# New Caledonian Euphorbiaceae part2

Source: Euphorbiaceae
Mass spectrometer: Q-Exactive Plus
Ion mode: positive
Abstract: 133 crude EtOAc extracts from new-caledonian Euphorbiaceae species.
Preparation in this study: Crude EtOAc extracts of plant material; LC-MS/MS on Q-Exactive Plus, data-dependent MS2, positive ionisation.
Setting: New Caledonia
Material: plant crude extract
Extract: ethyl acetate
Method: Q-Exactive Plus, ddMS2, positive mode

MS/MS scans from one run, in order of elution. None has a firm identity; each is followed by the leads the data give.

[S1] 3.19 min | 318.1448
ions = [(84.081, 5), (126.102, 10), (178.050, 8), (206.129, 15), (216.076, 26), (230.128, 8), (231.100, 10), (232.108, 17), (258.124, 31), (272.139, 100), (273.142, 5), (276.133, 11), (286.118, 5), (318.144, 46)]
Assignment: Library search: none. No formula scored well. By mass alone: 126.102 C6H12N3+, 84.081 C5H10N+.

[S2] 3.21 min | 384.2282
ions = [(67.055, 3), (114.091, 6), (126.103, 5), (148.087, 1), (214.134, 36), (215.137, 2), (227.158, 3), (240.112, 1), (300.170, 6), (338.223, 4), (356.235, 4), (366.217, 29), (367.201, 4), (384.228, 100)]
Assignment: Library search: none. No formula scored well. By mass alone: 126.103 C6H12N3+, 114.091 C6H12NO+, 67.055 C5H7+.

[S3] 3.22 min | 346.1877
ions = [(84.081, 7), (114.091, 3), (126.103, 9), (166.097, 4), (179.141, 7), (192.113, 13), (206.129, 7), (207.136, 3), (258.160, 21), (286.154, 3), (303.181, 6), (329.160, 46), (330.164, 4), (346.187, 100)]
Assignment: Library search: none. No formula scored well. By mass alone: 166.097 C8H12N3O+, 126.103 C6H12N3+, 114.091 C6H12NO+, 84.081 C5H10N+.

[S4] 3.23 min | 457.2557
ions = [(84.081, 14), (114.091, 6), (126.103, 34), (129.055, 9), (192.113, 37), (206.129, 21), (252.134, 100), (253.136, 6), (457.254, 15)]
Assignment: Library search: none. No formula scored well. By mass alone: 129.055 C6H9O3+, 126.103 C6H12N3+, 114.091 C6H12NO+, 84.081 C5H10N+.

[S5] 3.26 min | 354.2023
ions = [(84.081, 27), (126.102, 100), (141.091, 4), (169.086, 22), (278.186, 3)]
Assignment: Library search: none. No formula scored well. By mass alone: 126.102 C6H12N3+, 84.081 C5H10N+.

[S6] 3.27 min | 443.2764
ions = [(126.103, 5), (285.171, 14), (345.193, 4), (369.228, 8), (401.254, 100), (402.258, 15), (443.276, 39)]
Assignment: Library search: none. No formula scored well.

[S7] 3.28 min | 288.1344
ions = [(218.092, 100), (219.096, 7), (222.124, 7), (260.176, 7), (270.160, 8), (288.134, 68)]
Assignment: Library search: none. No formula scored well.

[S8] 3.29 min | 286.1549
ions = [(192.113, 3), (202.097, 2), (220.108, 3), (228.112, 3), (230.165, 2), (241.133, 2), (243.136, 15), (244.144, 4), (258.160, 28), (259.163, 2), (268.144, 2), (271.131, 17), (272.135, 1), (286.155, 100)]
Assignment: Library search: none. No formula scored well.
